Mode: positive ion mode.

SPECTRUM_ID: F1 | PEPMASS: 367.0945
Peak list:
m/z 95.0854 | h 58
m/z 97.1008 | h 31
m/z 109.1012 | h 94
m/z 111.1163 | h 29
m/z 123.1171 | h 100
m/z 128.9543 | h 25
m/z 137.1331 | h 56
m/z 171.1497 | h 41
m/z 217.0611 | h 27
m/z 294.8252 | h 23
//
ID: By mass alone: 137.1331 C10H17+, 123.1171 C9H15+, 111.1163 C8H15+, 109.1012 C8H13+, 97.1008 C7H13+, 95.0854 C7H11+. No confident formula. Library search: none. Eluted at 26.7 min.

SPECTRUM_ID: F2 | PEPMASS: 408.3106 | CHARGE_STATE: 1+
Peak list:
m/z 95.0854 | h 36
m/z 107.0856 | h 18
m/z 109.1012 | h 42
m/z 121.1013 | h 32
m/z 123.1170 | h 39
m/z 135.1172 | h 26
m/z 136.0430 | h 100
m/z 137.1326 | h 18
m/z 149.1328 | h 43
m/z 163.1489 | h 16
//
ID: By mass alone: 163.1489 C12H19+, 149.1328 C11H17+, 137.1326 C10H17+, 135.1172 C10H15+, 123.1170 C9H15+, 121.1013 C9H13+, 109.1012 C8H13+, 107.0856 C8H11+, 95.0854 C7H11+. No confident formula. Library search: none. Eluted at 27.6 min.

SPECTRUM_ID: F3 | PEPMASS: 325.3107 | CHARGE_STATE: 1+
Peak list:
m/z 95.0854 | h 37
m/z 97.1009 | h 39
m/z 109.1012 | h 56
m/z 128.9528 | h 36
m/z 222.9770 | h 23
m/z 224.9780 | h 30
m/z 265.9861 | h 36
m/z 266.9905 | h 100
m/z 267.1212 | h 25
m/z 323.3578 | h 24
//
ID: The ion is C21H41O2+. This scan alone may not settle the call. Eluted at 30.0 min.

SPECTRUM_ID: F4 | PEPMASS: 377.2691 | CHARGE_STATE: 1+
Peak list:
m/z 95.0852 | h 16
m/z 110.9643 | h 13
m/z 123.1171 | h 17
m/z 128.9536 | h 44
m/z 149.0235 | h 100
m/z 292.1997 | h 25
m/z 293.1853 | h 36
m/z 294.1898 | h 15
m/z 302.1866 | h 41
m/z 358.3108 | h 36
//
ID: By mass alone: 123.1171 C9H15+, 95.0852 C7H11+. No confident formula. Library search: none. Eluted at 28.6 min.

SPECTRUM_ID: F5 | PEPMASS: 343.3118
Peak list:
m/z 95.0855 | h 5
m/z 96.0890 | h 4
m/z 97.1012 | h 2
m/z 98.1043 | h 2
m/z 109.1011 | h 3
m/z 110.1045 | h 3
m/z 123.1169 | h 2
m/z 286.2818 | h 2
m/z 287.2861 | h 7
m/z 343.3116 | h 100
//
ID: Best ion formula, uncertain: C21H41O3+. What was isolated is the M+2 isotope of that ion. Eluted at 30.5 min.

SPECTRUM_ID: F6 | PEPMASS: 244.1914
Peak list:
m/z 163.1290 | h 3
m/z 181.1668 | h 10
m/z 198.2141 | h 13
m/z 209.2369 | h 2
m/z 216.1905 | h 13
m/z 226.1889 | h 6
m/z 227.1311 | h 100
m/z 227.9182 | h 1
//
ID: Best ion formula, uncertain: C13H26NO3+. Some main peaks are unassigned, so the spectrum may be mixed. Eluted at 27.6 min.

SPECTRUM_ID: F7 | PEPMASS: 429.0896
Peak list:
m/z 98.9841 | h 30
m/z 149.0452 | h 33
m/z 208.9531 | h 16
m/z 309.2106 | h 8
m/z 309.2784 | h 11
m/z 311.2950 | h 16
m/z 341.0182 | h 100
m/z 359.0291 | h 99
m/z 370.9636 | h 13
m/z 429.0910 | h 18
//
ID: Likely siloxane background ion. Confidence 0.95. Eluted at 28.7 min.

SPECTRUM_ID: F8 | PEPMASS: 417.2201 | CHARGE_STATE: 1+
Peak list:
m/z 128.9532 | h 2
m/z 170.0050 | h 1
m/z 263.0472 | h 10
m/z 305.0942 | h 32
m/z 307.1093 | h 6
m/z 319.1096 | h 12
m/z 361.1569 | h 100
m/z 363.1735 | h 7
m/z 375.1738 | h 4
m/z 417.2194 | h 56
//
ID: Losses from the precursor: C4H8 to 361.1569. Ranked ion formulas (unconfirmed): C24H34O4P+ (92% of fragment height). Top candidate: [M+H]+ of C24H33O4P. Assuming C24H34O4P+: fragments: 363.1735 C20H28O4P+, 361.1569 C20H26O4P+, 319.1096 C17H20O4P+, 307.1093 C16H20O4P+, 305.0942 C16H18O4P+, 263.0472 C13H12O4P+. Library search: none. Eluted at 28.6 min.

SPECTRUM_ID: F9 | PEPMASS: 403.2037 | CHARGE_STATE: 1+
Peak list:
m/z 149.0596 | h 1
m/z 221.9453 | h 1
m/z 275.7168 | h 1
m/z 283.2639 | h 12
m/z 284.2664 | h 3
m/z 291.0784 | h 27 | ion C15H16O4P+ (C8H16 lost)
m/z 300.3272 | h 2
m/z 331.8365 | h 1
m/z 347.1410 | h 78 | ion C19H24O4P+ (C4H8 lost)
m/z 403.2038 | h 100 | ion precursor
//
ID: Best ion formula, uncertain: C23H32O4P+. Confidence 0.60. Eluted at 26.8 min.
Possible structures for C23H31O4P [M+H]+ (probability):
Cc1cc2c(c(C(C)(C)C)c1)OP(=O)(O)Oc1c(cc(C)cc1C(C)(C)C)C2: 16%
not listed: 84%

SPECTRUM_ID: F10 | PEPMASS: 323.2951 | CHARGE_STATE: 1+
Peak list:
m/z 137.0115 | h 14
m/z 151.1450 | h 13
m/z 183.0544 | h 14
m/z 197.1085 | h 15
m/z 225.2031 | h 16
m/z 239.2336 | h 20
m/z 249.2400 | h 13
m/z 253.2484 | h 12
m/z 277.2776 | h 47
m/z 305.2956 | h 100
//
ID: The ion is C21H39O2+. This scan alone may not settle the call. Some main peaks are unassigned, so the spectrum may be mixed. Eluted at 27.4 min.

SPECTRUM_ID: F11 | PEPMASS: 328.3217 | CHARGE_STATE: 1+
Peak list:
m/z 95.0855 | h 37 | ion C7H11+
m/z 97.1012 | h 26 | ion C7H13+
m/z 98.9840 | h 17
m/z 109.1009 | h 22 | ion C8H13+
m/z 123.1175 | h 19 | ion C9H15+
m/z 226.8863 | h 19
m/z 267.2684 | h 69 | ion C18H35O+ (C2H7NO lost)
m/z 268.2986 | h 19
m/z 310.3114 | h 99 | ion C20H40NO+ (H2O lost)
m/z 311.2950 | h 100 | ion C20H39O2+ (NH3 lost)
//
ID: [M+H]+ of C20H41NO2; probably NAE 18:0, CCCCCCCCCCCCCCCCCC(=O)NCCO or a near isomer. Likely class: Organonitrogen compounds. Confidence 0.70. Eluted at 27.2 min.
Possible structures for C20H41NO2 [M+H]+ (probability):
NAE 18:0, CCCCCCCCCCCCCCCCCC(=O)NCCO: 30%
not listed: 70%

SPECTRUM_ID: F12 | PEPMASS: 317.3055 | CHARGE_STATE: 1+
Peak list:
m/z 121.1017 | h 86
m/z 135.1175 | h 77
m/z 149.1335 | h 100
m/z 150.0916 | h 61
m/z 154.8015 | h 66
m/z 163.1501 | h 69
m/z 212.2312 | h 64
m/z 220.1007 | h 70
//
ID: Best ion formula, uncertain: C19H41O3+. Eluted at 28.3 min.

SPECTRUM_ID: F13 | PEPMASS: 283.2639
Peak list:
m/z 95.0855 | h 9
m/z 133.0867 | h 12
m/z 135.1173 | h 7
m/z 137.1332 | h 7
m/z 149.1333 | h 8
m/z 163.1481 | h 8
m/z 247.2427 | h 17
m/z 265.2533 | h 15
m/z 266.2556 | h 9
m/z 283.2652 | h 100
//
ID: Losses from the precursor: H2O to 265.2533, 2 H2O to 247.2427. By mass alone: 137.1332 C10H17+, 95.0855 C7H11+. No confident formula. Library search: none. Eluted at 28.0 min.

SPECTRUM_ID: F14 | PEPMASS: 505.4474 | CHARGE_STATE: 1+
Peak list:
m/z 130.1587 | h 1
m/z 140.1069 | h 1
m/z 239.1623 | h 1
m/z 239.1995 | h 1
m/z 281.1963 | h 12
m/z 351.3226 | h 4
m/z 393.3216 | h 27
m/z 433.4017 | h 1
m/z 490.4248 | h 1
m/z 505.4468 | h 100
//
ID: Ranked ion formulas (unconfirmed): C29H61O6+ (61% of fragment height). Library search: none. Eluted at 28.1 min.

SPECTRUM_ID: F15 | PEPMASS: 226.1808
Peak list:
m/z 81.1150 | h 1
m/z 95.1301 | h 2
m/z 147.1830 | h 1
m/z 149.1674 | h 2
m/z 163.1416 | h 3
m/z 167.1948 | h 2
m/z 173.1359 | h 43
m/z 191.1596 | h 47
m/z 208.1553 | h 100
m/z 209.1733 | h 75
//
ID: The ion is C13H24NO2+. This scan alone may not settle the call. Some main peaks are unassigned, so the spectrum may be mixed. Eluted at 27.6 min.

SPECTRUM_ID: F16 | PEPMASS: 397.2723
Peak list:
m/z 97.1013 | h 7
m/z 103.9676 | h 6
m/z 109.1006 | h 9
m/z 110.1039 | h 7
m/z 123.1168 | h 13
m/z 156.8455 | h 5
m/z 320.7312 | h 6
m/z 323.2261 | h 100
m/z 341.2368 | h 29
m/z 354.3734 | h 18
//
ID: By mass alone: 123.1168 C9H15+, 109.1006 C8H13+, 97.1013 C7H13+. No confident formula. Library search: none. Eluted at 30.7 min.

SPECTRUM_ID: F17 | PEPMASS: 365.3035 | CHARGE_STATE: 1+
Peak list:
m/z 95.0853 | h 13 | ion C7H11+
m/z 97.0258 | h 6 | ion C3H6NaO2+
m/z 109.1011 | h 17 | ion C8H13+
m/z 121.1012 | h 9 | ion C9H13+
m/z 123.1169 | h 21 | ion C9H15+
m/z 137.1328 | h 6 | ion C10H17+
m/z 151.1475 | h 7 | ion C11H19+
m/z 193.0358 | h 9
m/z 245.1021 | h 7
m/z 365.3044 | h 100 | ion precursor
//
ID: Best ion formula, uncertain: C21H42NaO3+. Another ion of the same compound would help confirm this. Confidence 0.79. Eluted at 29.0 min.

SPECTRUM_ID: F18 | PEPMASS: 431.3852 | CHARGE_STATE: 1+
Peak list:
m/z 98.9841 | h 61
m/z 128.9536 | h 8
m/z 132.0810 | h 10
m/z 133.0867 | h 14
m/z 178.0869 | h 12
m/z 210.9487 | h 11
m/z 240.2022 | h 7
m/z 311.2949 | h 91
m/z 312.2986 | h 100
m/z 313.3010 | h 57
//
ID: By mass alone: 133.0867 C6H13O3+, 132.0810 C9H10N+. No confident formula. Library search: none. Eluted at 27.6 min.

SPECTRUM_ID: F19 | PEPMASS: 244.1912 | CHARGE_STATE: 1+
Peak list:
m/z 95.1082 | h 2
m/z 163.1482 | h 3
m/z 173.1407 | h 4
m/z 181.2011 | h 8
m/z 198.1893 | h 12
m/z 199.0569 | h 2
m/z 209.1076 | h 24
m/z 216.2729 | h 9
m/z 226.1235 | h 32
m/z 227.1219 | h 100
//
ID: Best ion formula, uncertain: C13H26NO3+. This scan alone may not settle the call. Some main peaks are unassigned, so the spectrum may be mixed. Eluted at 26.2 min.

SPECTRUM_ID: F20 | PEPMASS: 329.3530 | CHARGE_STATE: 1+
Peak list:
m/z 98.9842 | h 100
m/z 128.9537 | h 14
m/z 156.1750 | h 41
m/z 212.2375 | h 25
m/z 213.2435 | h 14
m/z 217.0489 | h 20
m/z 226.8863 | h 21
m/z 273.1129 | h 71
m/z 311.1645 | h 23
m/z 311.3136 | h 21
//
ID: By mass alone: 156.1750 C10H22N+. No confident formula. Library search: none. Eluted at 29.3 min.

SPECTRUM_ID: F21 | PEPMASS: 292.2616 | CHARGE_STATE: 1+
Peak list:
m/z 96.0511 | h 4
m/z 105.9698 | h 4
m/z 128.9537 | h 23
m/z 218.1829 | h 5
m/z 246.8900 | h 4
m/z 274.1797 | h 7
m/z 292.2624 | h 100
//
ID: Best ion formula, uncertain: C17H35NNaO+. Another ion of the same compound would help confirm this. Eluted at 27.5 min.

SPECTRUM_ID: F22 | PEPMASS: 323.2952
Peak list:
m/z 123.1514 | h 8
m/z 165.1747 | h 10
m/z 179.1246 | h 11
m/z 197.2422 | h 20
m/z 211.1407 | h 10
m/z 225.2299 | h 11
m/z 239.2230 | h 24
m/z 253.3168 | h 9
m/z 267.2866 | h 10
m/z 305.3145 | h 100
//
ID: The ion is C21H39O2+. This scan alone may not settle the call. Some main peaks are unassigned, so the spectrum may be mixed. Eluted at 28.4 min.

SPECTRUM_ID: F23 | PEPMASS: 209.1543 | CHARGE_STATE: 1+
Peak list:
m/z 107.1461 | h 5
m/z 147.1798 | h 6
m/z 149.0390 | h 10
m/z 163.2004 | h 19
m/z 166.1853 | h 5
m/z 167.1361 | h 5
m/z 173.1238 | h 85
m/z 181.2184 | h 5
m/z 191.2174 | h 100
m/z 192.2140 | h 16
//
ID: The ion is C13H21O2+. This scan alone may not settle the call. Some main peaks are unassigned, so the spectrum may be mixed. Eluted at 27.7 min.

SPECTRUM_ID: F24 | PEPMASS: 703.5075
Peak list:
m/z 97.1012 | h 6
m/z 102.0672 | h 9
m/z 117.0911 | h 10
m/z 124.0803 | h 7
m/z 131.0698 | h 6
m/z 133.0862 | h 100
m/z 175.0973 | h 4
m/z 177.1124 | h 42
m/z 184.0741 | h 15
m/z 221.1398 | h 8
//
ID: By mass alone: 133.0862 C6H13O3+, 117.0911 C6H13O2+, 97.1012 C7H13+. Possible markers: 133.0862 (polyethylene glycol unit). No confident formula. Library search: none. Eluted at 26.5 min.

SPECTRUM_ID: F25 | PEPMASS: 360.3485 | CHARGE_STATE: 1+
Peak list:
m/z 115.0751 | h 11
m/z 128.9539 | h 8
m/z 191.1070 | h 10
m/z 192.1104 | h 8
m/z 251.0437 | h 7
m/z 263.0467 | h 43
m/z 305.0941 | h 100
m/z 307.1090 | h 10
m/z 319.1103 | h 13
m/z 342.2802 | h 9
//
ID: Best ion formula, uncertain: C21H46NO3+. This scan alone may not settle the call. Some main peaks are unassigned, so the spectrum may be mixed. Eluted at 28.7 min.

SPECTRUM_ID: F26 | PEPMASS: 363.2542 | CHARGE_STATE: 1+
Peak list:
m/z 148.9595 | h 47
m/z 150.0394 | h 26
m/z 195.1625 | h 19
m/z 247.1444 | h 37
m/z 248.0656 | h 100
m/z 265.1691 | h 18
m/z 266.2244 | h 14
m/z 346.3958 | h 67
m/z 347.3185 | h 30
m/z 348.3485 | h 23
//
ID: Best ion formula, uncertain: C22H35O4+. This scan alone may not settle the call. Some main peaks are unassigned, so the spectrum may be mixed. Eluted at 27.3 min.

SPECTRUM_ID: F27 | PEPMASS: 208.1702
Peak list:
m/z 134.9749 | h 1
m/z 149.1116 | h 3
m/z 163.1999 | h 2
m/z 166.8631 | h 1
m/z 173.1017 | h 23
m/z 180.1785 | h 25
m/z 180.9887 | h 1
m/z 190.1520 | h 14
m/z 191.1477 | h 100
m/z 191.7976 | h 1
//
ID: The ion is C13H22NO+. This scan alone may not settle the call. Some main peaks are unassigned, so the spectrum may be mixed. Eluted at 26.2 min.

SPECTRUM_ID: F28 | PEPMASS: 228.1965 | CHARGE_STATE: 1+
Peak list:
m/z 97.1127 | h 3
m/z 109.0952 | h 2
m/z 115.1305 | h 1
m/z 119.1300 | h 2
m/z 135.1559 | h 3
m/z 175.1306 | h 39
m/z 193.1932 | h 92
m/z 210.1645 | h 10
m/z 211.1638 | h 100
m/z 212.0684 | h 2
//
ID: The ion is C13H26NO2+. This scan alone may not settle the call. Some main peaks are unassigned, so the spectrum may be mixed. Eluted at 27.5 min.

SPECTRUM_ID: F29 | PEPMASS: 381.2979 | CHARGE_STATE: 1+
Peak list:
m/z 97.1012 | h 4 | ion C7H13+
m/z 109.1012 | h 6 | ion C8H13+
m/z 111.1164 | h 4 | ion C8H15+
m/z 123.1169 | h 7 | ion C9H15+
m/z 125.0597 | h 7 | ion C7H9O2+
m/z 151.1115 | h 3 | ion C10H15O+
m/z 151.1473 | h 3 | ion C11H19+
m/z 335.3316 | h 4
m/z 338.3764 | h 5
m/z 381.2979 | h 100 | ion precursor
//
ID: Best ion formula, uncertain: C21H42NaO4+. Confidence 0.78. Eluted at 29.4 min.

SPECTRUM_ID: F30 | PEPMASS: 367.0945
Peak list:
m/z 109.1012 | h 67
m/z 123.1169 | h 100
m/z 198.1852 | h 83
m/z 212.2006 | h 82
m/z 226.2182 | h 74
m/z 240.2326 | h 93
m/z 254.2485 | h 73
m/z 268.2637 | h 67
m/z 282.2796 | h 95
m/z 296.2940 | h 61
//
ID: Best ion formula, uncertain: C19H20KO5+. Eluted at 28.6 min.

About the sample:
Source: Homo sapiens
Mass spectrometer: LTQ Orbitrap Velos
Time: 12 h
Method: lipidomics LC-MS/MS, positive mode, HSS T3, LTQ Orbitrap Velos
Material: primary lung fibroblasts
Treatment: icMERS-CoV infection
Study: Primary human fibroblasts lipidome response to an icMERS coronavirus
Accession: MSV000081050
